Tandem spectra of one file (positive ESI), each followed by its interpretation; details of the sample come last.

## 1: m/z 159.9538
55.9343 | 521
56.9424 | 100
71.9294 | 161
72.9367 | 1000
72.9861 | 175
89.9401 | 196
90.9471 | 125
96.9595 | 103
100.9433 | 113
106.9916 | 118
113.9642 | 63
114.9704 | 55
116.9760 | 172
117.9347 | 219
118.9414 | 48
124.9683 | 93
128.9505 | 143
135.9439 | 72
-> Likely inorganic or metal-containing ion. Retention 16.3 min.

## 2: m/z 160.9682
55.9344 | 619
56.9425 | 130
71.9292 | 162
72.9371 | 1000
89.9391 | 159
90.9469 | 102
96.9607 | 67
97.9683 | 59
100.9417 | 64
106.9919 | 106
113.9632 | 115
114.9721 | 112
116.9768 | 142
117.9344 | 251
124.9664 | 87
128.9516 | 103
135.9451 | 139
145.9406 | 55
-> Likely inorganic or metal-containing ion. Retention 16.4 min.

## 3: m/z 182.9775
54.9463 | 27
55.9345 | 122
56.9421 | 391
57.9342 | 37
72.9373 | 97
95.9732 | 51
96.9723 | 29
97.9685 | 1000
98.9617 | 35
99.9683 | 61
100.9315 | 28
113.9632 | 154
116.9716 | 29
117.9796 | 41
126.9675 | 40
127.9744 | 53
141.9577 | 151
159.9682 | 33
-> Likely inorganic or metal-containing ion. Retention 16.5 min.

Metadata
Source: Mus musculus
Acquired on: impact II
Preparation in this study: 10 mg tissue extracted with acetonitrile:methanol:water 2:2:1, dried, resuspended in acetonitrile-water 1:1; RP C18 UHPLC (BEH C18) on Bruker Impact II QTOF, positive mode.
Method: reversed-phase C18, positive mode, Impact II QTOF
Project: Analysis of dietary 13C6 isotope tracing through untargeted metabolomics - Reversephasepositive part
